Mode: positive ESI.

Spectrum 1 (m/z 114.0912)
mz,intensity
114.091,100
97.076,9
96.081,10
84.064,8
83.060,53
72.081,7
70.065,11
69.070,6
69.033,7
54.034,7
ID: C6H12NO+; most likely C6H11NO as [M+H]+. No structure assigned. Retention time: 10.4 min.

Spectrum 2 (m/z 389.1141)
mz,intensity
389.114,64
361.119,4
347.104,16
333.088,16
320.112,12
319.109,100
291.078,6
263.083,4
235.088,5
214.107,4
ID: Likely metal adduct ion. Retention time: 10.5 min.

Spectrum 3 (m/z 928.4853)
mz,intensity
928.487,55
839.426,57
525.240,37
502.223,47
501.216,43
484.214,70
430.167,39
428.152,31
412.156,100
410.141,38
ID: No confident match or formula. Retention time: 10.5 min.

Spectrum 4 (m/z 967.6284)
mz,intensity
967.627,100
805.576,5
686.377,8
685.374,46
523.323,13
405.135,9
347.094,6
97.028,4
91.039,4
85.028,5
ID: Neutral losses: C6H10O5 to 805.576. By mass alone: 97.028 C5H5O2+, 91.039 C3H7O3+, 85.028 C4H5O2+. Retention time: 10.5 min.

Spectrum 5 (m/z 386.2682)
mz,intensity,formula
386.268,76,C24H36NO3+ (precursor)
369.260,9,
368.257,53,C24H34NO2+ loss of H2O
214.107,100,
196.133,28,C11H18NO2+
196.096,9,C10H14NO3+
191.179,16,C14H23+
175.148,11,C13H19+
173.132,30,C13H17+
170.117,48,C9H16NO2+
ID: C24H36NO3+; most likely C24H35NO3 as [M+H]+. No structure assigned. Retention time: 10.5 min.

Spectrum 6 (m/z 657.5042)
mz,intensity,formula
657.504,100,C39H70NaO6+ (precursor)
377.265,4,C21H38NaO4+
375.249,7,C21H36NaO4+
339.290,2,C21H39O3+
337.274,2,C21H37O3+
321.239,8,C18H34NaO3+
319.224,18,C18H32NaO3+
95.085,1,C7H11+
83.085,2,C6H11+
81.070,1,C6H9+
ID: Tentative composition C39H70NaO6+. Retention time: 10.6 min.

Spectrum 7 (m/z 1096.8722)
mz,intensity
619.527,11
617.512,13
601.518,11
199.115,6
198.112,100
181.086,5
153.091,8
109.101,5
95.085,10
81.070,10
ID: By mass alone: 109.101 C8H13+, 95.085 C7H11+, 81.070 C6H9+. Retention time: 10.6 min.

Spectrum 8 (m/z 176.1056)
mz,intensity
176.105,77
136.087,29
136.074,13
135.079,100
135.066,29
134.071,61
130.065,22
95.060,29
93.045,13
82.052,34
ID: Neutral losses: C2H6O to 130.065. By mass alone: 136.087 C7H10N3+, 135.066 C6H7N4+, 134.071 C7H8N3+, 130.065 C9H8N+. Retention time: 10.6 min.

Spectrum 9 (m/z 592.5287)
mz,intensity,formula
556.507,18,C37H66NO2+ loss of 2 H2O
538.497,21,C37H64NO+ loss of 3 H2O
280.263,54,C18H34NO+
276.268,100,C19H34N+
259.241,18,C19H31+
97.101,18,C7H13+
95.085,28,C7H11+
83.085,19,C6H11+
81.070,26,C6H9+
69.070,25,C5H9+
ID: Tentative composition C37H70NO4+. Retention time: 10.6 min.

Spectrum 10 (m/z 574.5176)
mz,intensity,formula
556.507,23,C37H66NO2+ loss of H2O
538.497,22,C37H64NO+ loss of 2 H2O
376.320,18,C24H42NO2+
280.263,62,C18H34NO+
276.268,100,C19H34N+
259.241,20,C19H31+
95.085,25,C7H11+
83.085,18,C6H11+
81.070,24,C6H9+
69.070,25,C5H9+
ID: Probably Cer 37:4;O2, C37H67NO3, as [M+H]+. Retention time: 10.6 min.

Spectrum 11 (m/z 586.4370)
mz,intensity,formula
586.437,13,C36H61NO3P+ (precursor)
531.378,5,
530.375,30,C32H53NO3P+ loss of C4H8
475.315,16,
474.312,100,C28H45NO3P+
419.253,7,
418.249,55,C24H37NO3P+
362.187,31,C20H29NO3P+
306.125,12,C16H21NO3P+
57.070,6,C4H9+
ID: C36H61NO3P+; most likely C36H60NO3P as [M+H]+. No structure assigned. Retention time: 10.6 min.
Chance of each structure for C36H60NO3P [M+H]+: CCCCN(CCCC)P(=O)(Oc1ccc(C(C)(C)C)cc1C(C)(C)C)Oc1ccc(C(C)(C)C)cc1C(C)(C)C (in silico) 11%; CC(C)(C)c1cc(C(C)(C)C)c(OP(N)(=O)Oc2c(C(C)(C)C)cc(C(C)(C)C)cc2C(C)(C)C)c(C(C)(C)C)c1 (in silico) 3%; other 86%

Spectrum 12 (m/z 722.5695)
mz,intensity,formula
425.324,23,
424.320,94,C28H42NO2+
407.313,9,
406.309,33,C28H40NO+
234.185,8,C15H24NO+
221.173,11,
220.169,100,C14H22NO+
187.148,10,C14H19+
86.096,15,C5H12N+
81.070,17,C6H9+
ID: Tentative composition C46H76NO5+. This ion alone may not settle the call. Retention time: 10.6 min.

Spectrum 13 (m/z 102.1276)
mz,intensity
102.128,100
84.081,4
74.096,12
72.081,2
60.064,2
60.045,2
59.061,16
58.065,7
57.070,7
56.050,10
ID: The ion is C6H16N+. Retention time: 10.7 min.

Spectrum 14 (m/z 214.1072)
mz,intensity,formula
214.107,100,C10H16NO4+ (precursor)
196.096,5,C10H14NO3+ loss of H2O
174.090,4,
173.100,4,
173.082,6,
172.097,92,C8H14NO3+ loss of C2H2O
88.075,4,C4H10NO+
86.096,7,C5H12N+
85.065,8,C5H9O+
57.070,11,C4H9+
ID: C10H16NO4+; most likely C10H15NO4 as [M+H]+. No structure assigned. Retention time: 10.7 min.

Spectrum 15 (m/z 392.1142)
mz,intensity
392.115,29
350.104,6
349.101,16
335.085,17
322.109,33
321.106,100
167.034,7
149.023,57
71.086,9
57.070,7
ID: By mass alone: 71.086 C5H11+, 57.070 C4H9+. Retention time: 10.7 min.

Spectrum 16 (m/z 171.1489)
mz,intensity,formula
171.149,100,C9H19N2O+ (precursor)
130.050,5,
126.102,2,
111.091,2,
100.112,6,C6H14N+ loss of C3H5NO
89.071,65,C3H9N2O+ loss of C6H10
84.044,3,
83.085,9,C6H11+ loss of C3H8N2O
72.044,36,C3H6NO+ loss of C6H13N
55.054,3,
ID: C9H19N2O+; most likely C9H18N2O as [M+H]+. No structure assigned. Retention time: 10.7 min.
Chance of each structure for C9H18N2O [M+H]+: 3-Cyclohexyl-1,1-dimethylurea, CN(C)C(=O)NC1CCCCC1 27%; other 73%

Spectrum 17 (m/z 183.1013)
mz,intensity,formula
183.101,100,C10H15O3+ (precursor)
167.070,11,C9H11O3+ loss of CH4
165.091,15,C10H13O2+ loss of H2O
141.983,33,
139.075,21,C8H11O2+ loss of C2H4O
125.060,18,C7H9O2+ loss of C3H6O
123.044,17,C7H7O2+ loss of C3H8O
118.967,29,
111.044,14,C6H7O2+ loss of C4H8O
101.034,17,
ID: C10H15O3+; most likely C10H14O3 as [M+H]+. No structure assigned. Retention time: 10.7 min.

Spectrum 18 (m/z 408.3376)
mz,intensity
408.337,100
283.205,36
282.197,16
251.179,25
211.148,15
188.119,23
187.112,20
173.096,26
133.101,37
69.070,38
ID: By mass alone: 133.101 C10H13+, 69.070 C5H9+. Retention time: 10.8 min.

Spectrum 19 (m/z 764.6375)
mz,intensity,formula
575.501,40,C37H67O4+
491.372,57,C30H51O5+
467.372,74,C28H51O5+
173.117,21,C9H17O3+
109.101,100,C8H13+
95.085,46,C7H11+
83.085,19,C6H11+
81.070,40,C6H9+
67.054,68,C5H7+
57.070,25,C4H9+
ID: Tentative composition C46H86NO7+. Retention time: 10.8 min.

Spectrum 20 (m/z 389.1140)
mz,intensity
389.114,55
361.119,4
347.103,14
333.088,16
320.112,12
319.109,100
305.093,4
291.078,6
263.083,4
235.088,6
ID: Likely metal adduct ion. Retention time: 10.8 min.

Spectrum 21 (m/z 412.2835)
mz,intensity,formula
412.283,47,C26H38NO3+ (precursor)
394.273,22,C26H36NO2+ loss of H2O
231.174,8,C16H23O+
225.163,11,C17H21+
214.107,100,
213.163,14,C16H21+
196.096,11,C10H14NO3+
182.117,73,C10H16NO2+
170.117,17,C9H16NO2+
143.085,9,C11H11+
ID: The ion is C26H38NO3+. Class: Prenol lipids. Retention time: 10.8 min.

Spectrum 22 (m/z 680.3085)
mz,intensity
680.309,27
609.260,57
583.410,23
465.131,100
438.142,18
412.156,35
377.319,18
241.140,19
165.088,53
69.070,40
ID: By mass alone: 69.070 C5H9+. Retention time: 10.8 min.

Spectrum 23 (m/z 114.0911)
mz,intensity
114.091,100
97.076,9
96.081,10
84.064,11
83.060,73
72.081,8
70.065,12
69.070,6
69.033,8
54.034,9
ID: C6H12NO+; most likely C6H11NO as [M+H]+. No structure assigned. Retention time: 10.9 min.

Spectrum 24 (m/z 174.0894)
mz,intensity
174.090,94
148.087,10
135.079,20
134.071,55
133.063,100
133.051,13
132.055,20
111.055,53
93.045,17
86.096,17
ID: By mass alone: 134.071 C7H8N3+, 132.055 C7H6N3+, 86.096 C5H12N+. Retention time: 10.9 min.

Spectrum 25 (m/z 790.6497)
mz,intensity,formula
601.518,49,C39H69O4+
493.388,100,C30H53O5+
491.372,85,C30H51O5+
227.200,34,C14H27O2+
173.117,29,C9H17O3+
109.101,91,C8H13+
95.085,47,C7H11+
83.085,22,C6H11+
81.070,48,C6H9+
67.054,70,C5H7+
ID: C48H88NO7+; most likely C48H84O7 as [M+NH4]+. No structure assigned. Retention time: 10.9 min.

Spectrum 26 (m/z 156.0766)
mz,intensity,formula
139.074,75,C6H9N3O+•
114.103,33,
114.091,55,
111.091,25,
110.071,100,C5H8N3+ loss of CH2O2
98.047,77,
97.065,26,
69.070,30,C5H9+ loss of CHN3O2
69.045,57,C3H5N2+ loss of C3H5NO2
58.065,84,C3H8N+ loss of C3H2N2O2
ID: Tentatively histidine, NC(Cc1c[nH]cn1)C(=O)O (C6H9N3O2, [M+H]+). Retention time: 11.0 min.
Chance of each structure for C6H9N3O2 [M+H]+: histidine, NC(Cc1c[nH]cn1)C(=O)O 58%; other 42%

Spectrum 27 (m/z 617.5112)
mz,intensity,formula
617.512,100,C39H69O5+ (precursor)
123.117,23,C9H15+
121.101,27,C9H13+
109.101,36,C8H13+
97.101,24,C7H13+
95.085,56,C7H11+
83.085,29,C6H11+
81.070,62,C6H9+
69.070,32,C5H9+
67.054,39,C5H7+
ID: Tentative composition C39H69O5+. Retention time: 11.0 min.

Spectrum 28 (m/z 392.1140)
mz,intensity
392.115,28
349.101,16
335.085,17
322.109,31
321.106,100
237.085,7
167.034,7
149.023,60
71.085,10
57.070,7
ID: By mass alone: 71.085 C5H11+, 57.070 C4H9+. Retention time: 11.0 min.

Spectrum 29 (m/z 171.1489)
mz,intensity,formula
171.149,100,C9H19N2O+ (precursor)
130.159,1,
130.050,4,
100.112,7,C6H14N+ loss of C3H5NO
89.071,69,C3H9N2O+ loss of C6H10
84.044,3,C4H6NO+ loss of C5H13N
83.085,11,C6H11+ loss of C3H8N2O
72.044,40,C3H6NO+ loss of C6H13N
55.054,4,C4H7+
ID: C9H19N2O+; most likely C9H18N2O as [M+H]+. No structure assigned. Retention time: 11.1 min.
Chance of each structure for C9H18N2O [M+H]+: 3-Cyclohexyl-1,1-dimethylurea, CN(C)C(=O)NC1CCCCC1 27%; other 73%

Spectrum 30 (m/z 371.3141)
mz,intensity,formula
354.242,11,
200.091,15,
147.065,100,C6H11O4+
129.054,91,C6H9O3+
111.044,57,C6H7O2+
101.060,54,C5H9O2+
81.045,60,
71.085,28,C5H11+
57.070,25,C4H9+
55.055,13,C4H7+
ID: [M+H]+ of C22H42O4, probably Di(2-ethylhexyl) adipate, CCCCC(CC)COC(=O)CCCCC(=O)OCC(CC)CCCC. Retention time: 11.1 min.
Chance of each structure for C22H42O4 [M+H]+: Di(2-ethylhexyl) adipate, CCCCC(CC)COC(=O)CCCCC(=O)OCC(CC)CCCC 85%; other 15%

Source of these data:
Sample origin: Alternaria
Mass spectrometer: Q Exactive
Sample: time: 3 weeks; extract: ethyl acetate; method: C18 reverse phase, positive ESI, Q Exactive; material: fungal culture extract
Study: Chemical and Genetic Fungal Diversity
Accession: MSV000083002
